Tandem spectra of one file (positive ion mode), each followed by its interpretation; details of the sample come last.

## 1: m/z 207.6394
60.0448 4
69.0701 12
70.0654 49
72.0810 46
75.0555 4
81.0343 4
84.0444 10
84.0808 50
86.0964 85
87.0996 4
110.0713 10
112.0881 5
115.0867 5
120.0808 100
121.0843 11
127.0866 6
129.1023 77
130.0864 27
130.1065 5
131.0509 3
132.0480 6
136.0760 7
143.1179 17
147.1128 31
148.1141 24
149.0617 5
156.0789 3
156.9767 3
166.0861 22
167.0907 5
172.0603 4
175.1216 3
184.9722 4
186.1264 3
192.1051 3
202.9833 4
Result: Not annotated. Retention 34 s.

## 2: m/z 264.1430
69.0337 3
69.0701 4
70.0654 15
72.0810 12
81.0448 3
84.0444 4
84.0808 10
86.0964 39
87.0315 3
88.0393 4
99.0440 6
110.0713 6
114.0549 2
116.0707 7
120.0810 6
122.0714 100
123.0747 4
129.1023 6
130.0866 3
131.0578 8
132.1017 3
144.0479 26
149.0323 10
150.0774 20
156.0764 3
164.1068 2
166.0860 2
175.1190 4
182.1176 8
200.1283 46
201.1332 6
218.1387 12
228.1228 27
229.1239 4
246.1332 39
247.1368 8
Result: Tentative composition C11H22NO6+. (p = 0.89). Retention 35 s.
Peaks:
246.1332: C11H20NO5+ loss of H2O
228.1228: C11H18NO4+ loss of 2 H2O
218.1387: C10H20NO4+ loss of CH2O2
200.1283: C10H18NO3+ loss of CH2O2 + H2O
182.1176: C10H16NO2+ loss of CH6O4
120.0810: C8H10N+
116.0707: C5H10NO2+
99.0440: C5H7O2+
86.0964: C5H12N+
84.0808: C5H10N+
72.0810: C4H10N+
70.0654: C4H8N+

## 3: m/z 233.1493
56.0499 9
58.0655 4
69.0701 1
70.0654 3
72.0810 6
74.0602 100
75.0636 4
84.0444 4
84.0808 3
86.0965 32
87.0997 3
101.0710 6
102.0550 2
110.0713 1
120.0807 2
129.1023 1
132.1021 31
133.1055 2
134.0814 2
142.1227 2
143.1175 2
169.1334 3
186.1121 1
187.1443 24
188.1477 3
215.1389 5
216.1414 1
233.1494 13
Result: Ion C10H21N2O4+, likely [M+H]+ of C10H20N2O4; structure open. Class: Carboxylic acids and derivatives. (p = 0.98). Retention 35 s.
Structure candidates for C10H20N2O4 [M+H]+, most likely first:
Threonylleucine, CC(C)CC(NC(=O)C(N)C(C)O)C(=O)O, p=0.30
Thr-Ile, CCC(C)C(NC(=O)C(N)C(C)O)C(=O)O, p=0.10
not listed, p=0.60
Peaks:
233.1494: precursor
215.1389: C10H19N2O3+ loss of H2O
187.1443: C9H19N2O2+ loss of CH2O2
132.1021: C6H14NO2+
101.0710: C4H9N2O+
86.0965: C5H12N+
74.0602: C3H8NO+
72.0810: C4H10N+
56.0499: C3H6N+

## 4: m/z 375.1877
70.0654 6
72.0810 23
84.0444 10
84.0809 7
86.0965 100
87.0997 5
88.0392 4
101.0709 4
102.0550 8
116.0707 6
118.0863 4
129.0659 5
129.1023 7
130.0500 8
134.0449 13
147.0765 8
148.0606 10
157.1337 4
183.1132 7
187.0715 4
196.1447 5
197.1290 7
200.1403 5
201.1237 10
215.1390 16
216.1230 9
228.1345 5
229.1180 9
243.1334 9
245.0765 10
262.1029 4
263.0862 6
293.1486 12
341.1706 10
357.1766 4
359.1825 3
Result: [M+H]+ of C15H26N4O7; a weak lead is Leu-Asp-Gln, CC(C)CC(N)C(=O)NC(CC(=O)O)C(=O)NC(CCC(N)=O)C(=O)O or something close to it. (p = 0.52). Retention 31 s.
Peaks:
357.1766: C15H25N4O6+ loss of H2O
263.0862: C9H15N2O7+
262.1029: C9H16N3O6+
245.0765: C9H13N2O6+
243.1334: C11H19N2O4+
229.1180: C10H17N2O4+
228.1345: C10H18N3O3+
216.1230: C10H18NO4+
215.1390: C10H19N2O3+
201.1237: C9H17N2O3+
200.1403: C9H18N3O2+
197.1290: C10H17N2O2+
196.1447: C10H18N3O+
187.0715: C7H11N2O4+
183.1132: C9H15N2O2+
148.0606: C5H10NO4+
147.0765: C5H11N2O3+
134.0449: C4H8NO4+
130.0500: C5H8NO3+
129.1023: C6H13N2O+
129.0659: C5H9N2O2+
116.0707: C5H10NO2+
102.0550: C4H8NO2+
86.0965: C5H12N+
84.0809: C5H10N+
84.0444: C4H6NO+
72.0810: C4H10N+
70.0654: C4H8N+

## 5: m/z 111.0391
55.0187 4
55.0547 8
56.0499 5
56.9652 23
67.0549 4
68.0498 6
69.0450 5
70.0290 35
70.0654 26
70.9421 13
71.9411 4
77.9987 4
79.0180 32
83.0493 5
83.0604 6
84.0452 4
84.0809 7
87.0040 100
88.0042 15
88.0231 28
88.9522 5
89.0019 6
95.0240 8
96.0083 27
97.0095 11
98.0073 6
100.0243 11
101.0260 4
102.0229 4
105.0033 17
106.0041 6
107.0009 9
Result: No confident match or formula. Retention 39 s.

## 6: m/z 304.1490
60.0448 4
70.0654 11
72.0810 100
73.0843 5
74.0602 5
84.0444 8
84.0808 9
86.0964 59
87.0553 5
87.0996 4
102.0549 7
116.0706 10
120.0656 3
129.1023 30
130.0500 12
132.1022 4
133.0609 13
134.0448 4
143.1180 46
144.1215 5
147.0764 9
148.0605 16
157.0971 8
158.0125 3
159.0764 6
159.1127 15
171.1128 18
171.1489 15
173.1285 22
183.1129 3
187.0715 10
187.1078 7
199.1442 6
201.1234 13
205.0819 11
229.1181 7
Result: [M+H]+ of C12H21N3O6; a weak lead is Val-Gly-Glu, CC(C)C(N)C(=O)NCC(=O)NC(CCC(=O)O)C(=O)O or something close to it. (p = 0.52). Retention 25 s.
Structure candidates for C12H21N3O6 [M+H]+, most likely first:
Val-Gly-Glu, CC(C)C(N)C(=O)NCC(=O)NC(CCC(=O)O)C(=O)O, p=0.43
Gly-Val-Glu, CC(C)C(NC(=O)CN)C(=O)NC(CCC(=O)O)C(=O)O, p=0.03
not listed, p=0.54
Peaks:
229.1181: C10H17N2O4+ loss of C2H5NO2
205.0819: C7H13N2O5+ loss of C5H9NO
201.1234: C9H17N2O3+
199.1442: C10H19N2O2+
187.1078: C8H15N2O3+
187.0715: C7H11N2O4+
173.1285: C8H17N2O2+
171.1489: C9H19N2O+
171.1128: C8H15N2O2+
159.1127: C7H15N2O2+
159.0764: C6H11N2O3+
157.0971: C7H13N2O2+
148.0605: C5H10NO4+
147.0764: C5H11N2O3+
143.1180: C7H15N2O+
133.0609: C4H9N2O3+
132.1022: C6H14NO2+
130.0500: C5H8NO3+
129.1023: C6H13N2O+
116.0706: C5H10NO2+
102.0549: C4H8NO2+
87.0553: C3H7N2O+
86.0964: C5H12N+
84.0808: C5H10N+
84.0444: C4H6NO+
74.0602: C3H8NO+
72.0810: C4H10N+
70.0654: C4H8N+

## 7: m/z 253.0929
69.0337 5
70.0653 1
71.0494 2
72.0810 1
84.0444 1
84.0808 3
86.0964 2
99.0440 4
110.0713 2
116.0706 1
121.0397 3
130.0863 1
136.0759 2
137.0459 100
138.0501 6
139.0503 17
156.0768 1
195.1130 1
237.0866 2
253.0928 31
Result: [M+H]+ of C10H12N4O4; a weak lead is Deoxyinosine, O=c1[nH]cnc2c1ncn2C1CC(O)C(CO)O1 or something close to it. (p = 0.51). Retention 26 s.
Structure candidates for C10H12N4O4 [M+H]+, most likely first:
Deoxyinosine, O=c1[nH]cnc2c1ncn2C1CC(O)C(CO)O1, p=0.17
O=c1[nH]cnc2c1ncn2C1COC(CO)C1O, p=0.03
not listed, p=0.80
Peaks:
253.0928: precursor
137.0459: C5H5N4O+
69.0337: C4H5O+

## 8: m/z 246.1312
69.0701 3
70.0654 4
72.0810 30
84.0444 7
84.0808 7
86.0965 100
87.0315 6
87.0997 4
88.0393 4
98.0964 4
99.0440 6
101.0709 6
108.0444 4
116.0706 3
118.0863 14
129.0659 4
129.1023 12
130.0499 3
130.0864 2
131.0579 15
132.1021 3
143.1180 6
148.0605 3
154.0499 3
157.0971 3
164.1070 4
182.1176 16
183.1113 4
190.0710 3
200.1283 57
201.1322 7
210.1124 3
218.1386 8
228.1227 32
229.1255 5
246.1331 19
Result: Ion C11H20NO5+, likely [M+H]+ of C11H19NO5; structure open. Class: Carboxylic acids and derivatives. (p = 0.86). Retention 29 s.
Peaks:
246.1331: precursor
228.1227: C11H18NO4+ loss of H2O
218.1386: C10H20NO4+ loss of CO
200.1283: C10H18NO3+ loss of CH2O2
182.1176: C10H16NO2+ loss of CH2O2 + H2O
118.0863: C5H12NO2+
99.0440: C5H7O2+
88.0393: C3H6NO2+
86.0965: C5H12N+
84.0808: C5H10N+
84.0444: C4H6NO+
72.0810: C4H10N+
70.0654: C4H8N+

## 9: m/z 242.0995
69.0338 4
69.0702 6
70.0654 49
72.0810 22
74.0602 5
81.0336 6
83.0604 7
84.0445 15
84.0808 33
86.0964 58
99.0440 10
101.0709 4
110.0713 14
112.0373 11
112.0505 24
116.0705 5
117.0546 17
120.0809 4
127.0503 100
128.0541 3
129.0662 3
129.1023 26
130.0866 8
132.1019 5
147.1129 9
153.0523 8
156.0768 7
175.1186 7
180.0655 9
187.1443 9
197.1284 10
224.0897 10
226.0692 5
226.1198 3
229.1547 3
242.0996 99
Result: Ion formula C9H17NNaO5+; adduct and structure open. (p = 0.90). Retention 34 s.
Peaks:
242.0996: precursor
226.0692: C8H13NNaO5+ loss of CH4
224.0897: C9H15NNaO4+ loss of H2O
153.0523: C6H10NaO3+ loss of C3H7NO2
132.1019: C6H14NO2+
130.0866: C6H12NO2+
117.0546: C5H9O3+
116.0705: C5H10NO2+
112.0373: C3H7NNaO2+
99.0440: C5H7O2+
86.0964: C5H12N+
84.0808: C5H10N+
84.0445: C4H6NO+
81.0336: C5H5O+
74.0602: C3H8NO+
72.0810: C4H10N+
70.0654: C4H8N+
69.0702: C5H9+

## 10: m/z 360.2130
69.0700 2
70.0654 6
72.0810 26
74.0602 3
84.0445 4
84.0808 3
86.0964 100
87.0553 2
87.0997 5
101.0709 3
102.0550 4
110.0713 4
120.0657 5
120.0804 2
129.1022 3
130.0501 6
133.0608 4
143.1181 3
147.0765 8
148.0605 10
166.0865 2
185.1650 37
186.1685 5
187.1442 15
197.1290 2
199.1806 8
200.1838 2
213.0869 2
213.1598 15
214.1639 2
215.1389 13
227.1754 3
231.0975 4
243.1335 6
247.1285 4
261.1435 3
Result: [M+H]+ of C16H29N3O6; a weak lead is Leu-Val-Glu, CC(C)CC(N)C(=O)NC(C(=O)NC(CCC(=O)O)C(=O)O)C(C)C or something close to it. Class: Polypeptides. (p = 0.50). Retention 38 s.
Structure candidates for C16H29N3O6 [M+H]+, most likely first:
Leu-Val-Glu, CC(C)CC(N)C(=O)NC(C(=O)NC(CCC(=O)O)C(=O)O)C(C)C, p=0.08
Val-Leu-Glu, CC(C)CC(NC(=O)C(N)C(C)C)C(=O)NC(CCC(=O)O)C(=O)O, p=0.06
not listed, p=0.86
Peaks:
243.1335: C11H19N2O4+
231.0975: C9H15N2O5+
215.1389: C10H19N2O3+
213.1598: C11H21N2O2+
199.1806: C11H23N2O+
187.1442: C9H19N2O2+
185.1650: C10H21N2O+
148.0605: C5H10NO4+
147.0765: C5H11N2O3+
130.0501: C5H8NO3+
120.0657: C4H10NO3+
110.0713: C5H8N3+
102.0550: C4H8NO2+
86.0964: C5H12N+
72.0810: C4H10N+
70.0654: C4H8N+

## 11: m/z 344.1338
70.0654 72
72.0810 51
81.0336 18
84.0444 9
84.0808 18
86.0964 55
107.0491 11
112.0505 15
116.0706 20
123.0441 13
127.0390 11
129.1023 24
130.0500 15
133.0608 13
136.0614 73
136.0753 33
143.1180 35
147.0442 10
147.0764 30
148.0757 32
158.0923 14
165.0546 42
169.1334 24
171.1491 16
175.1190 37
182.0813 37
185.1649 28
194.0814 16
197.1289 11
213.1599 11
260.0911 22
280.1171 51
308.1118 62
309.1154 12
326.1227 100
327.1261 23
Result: Likely N-Fructosyl tyrosine, O=C(O)C(Cc1ccc(O)cc1)NCC1(O)OC(CO)C(O)C1O or a close isomer (C15H21NO8, [M+H]+). Class: Carboxylic acids and derivatives. (p = 0.85). Retention 26 s.
Structure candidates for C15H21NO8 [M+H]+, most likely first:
N-Fructosyl tyrosine, O=C(O)C(Cc1ccc(O)cc1)NCC1(O)OC(CO)C(O)C1O, p=0.26
N-(1-deoxy-fructopyranos-1-yl)-tyrosine betaine, O=C(O)C(Cc1ccc(O)cc1)NCC1(O)OCC(O)C(O)C1O, p=0.15
O=C(O)C(Cc1ccc(O)cc1)NCC(=O)C(O)C(O)C(O)CO, p=0.03
not listed, p=0.56
Peaks:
326.1227: C15H20NO7+ loss of H2O
308.1118: C15H18NO6+ loss of 2 H2O
280.1171: C14H18NO5+ loss of CH2O2 + H2O
260.0911: C14H14NO4+ loss of CH8O4
194.0814: C10H12NO3+
182.0813: C9H12NO3+
165.0546: C9H9O3+
148.0757: C9H10NO+
147.0442: C9H7O2+
136.0753: C8H10NO+
136.0614: C4H10NO4+
130.0500: C5H8NO3+
127.0390: C6H7O3+
123.0441: C7H7O2+
116.0706: C5H10NO2+
107.0491: C7H7O+
86.0964: C5H12N+
84.0808: C5H10N+
84.0444: C4H6NO+
81.0336: C5H5O+
72.0810: C4H10N+
70.0654: C4H8N+

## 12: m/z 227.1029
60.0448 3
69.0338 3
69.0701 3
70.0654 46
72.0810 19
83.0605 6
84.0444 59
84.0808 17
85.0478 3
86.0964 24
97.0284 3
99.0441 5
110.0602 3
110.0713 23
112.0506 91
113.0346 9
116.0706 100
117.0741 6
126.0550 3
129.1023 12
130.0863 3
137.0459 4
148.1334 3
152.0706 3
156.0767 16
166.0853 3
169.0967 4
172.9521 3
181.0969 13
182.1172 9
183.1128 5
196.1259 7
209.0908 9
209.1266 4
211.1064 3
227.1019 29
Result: Ion C10H15N2O4+, likely [M+H]+ of C10H14N2O4; structure open. Class: Carboxylic acids and derivatives. (p = 0.82). Retention 25 s.
Peaks:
227.1019: precursor
209.0908: C10H13N2O3+ loss of H2O
183.1128: C9H15N2O2+ loss of CO2
181.0969: C9H13N2O2+ loss of CH2O2
169.0967: C8H13N2O2+ loss of C2H2O2
129.1023: C6H13N2O+ loss of C4H2O3
116.0706: C5H10NO2+
113.0346: C4H5N2O2+
99.0441: C5H7O2+
86.0964: C5H12N+
84.0808: C5H10N+
84.0444: C4H6NO+
83.0605: C4H7N2+
72.0810: C4H10N+
70.0654: C4H8N+

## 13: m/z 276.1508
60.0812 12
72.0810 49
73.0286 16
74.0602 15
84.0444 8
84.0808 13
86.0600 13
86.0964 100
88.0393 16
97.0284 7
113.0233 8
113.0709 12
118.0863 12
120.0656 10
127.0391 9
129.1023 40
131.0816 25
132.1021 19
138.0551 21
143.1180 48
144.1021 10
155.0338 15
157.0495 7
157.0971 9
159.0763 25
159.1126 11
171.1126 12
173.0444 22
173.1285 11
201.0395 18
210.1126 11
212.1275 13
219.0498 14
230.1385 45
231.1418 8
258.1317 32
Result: Fragments with one fitting formula: 113.0709 C5H9N2O+, 86.0964 C5H12N+, 84.0808 C5H10N+, 74.0602 C3H8NO+, 73.0286 C3H5O2+, 72.0810 C4H10N+, 60.0812 C3H10N+. Often a marker: 86.0964 (leucine or isoleucine immonium); isomers are possible. Retention 27 s.

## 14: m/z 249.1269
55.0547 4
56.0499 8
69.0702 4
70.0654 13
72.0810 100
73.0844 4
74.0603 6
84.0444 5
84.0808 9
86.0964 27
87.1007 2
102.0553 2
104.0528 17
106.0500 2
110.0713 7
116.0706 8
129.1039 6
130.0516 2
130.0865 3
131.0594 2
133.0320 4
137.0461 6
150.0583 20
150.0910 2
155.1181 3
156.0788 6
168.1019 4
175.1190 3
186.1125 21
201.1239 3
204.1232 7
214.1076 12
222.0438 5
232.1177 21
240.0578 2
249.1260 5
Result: Ion C10H21N2O3S+, likely [M+H]+ of C10H20N2O3S; structure open. Class: Carboxylic acids and derivatives. (p = 0.99). Retention 38 s.
Structure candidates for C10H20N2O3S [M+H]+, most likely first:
CSCCC(NC(=O)C(N)C(C)C)C(=O)O, p=0.30
not listed, p=0.70
Peaks:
249.1260: precursor
186.1125: C9H16NO3+ loss of CH5NS
168.1019: C9H14NO2+ loss of CH7NOS
150.0583: C5H12NO2S+ loss of C5H9NO
133.0320: C5H9O2S+
116.0706: C5H10NO2+
104.0528: C4H10NS+
86.0964: C5H12N+
84.0808: C5H10N+
84.0444: C4H6NO+
74.0603: C3H8NO+
72.0810: C4H10N+
70.0654: C4H8N+
69.0702: C5H9+
56.0499: C3H6N+
55.0547: C4H7+

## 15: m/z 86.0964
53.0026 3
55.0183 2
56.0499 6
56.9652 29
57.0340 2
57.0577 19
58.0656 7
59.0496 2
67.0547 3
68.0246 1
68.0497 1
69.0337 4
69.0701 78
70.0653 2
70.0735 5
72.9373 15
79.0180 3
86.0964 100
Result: Ion C5H12N+, likely [M+H]+ of C5H11N; structure open. (p = 0.75). Retention 38 s.
Structure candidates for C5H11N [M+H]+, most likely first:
Piperidine, C1CCNCC1, p=0.08
pentan-2-imine, CCCC(C)=N, p=0.07
not listed, p=0.85
Peaks:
86.0964: precursor
69.0701: C5H9+ loss of NH3
58.0656: C3H8N+ loss of C2H4
56.0499: C3H6N+ loss of C2H6

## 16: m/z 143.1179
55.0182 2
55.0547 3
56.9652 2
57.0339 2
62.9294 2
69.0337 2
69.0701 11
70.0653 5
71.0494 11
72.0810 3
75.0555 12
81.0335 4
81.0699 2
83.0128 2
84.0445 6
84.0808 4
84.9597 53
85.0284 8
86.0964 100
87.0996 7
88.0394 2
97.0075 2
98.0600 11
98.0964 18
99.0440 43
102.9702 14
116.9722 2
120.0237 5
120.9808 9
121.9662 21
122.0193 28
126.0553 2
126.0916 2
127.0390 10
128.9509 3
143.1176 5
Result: Tentative composition C7H15N2O+. Retention 39 s.

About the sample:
Sample origin: Mus musculus
Instrument: Q-Exactive
Preparation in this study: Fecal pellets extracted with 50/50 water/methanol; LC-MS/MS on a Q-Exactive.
Genotype: LDLR knockout
Latitude and longitude as deposited: 32.84 N, 117.26 W
Medium: high-fat diet
Dose: 4 weeks
Cage: 10
Treatment: intermittent hypoxia (IHH)
Time: collection 9
Setting: In chamber
Material: feces
Extract: 50/50 water/methanol
Project: Mouse Fecal Metabolites
Tags: Mouse, Fecal, Feces
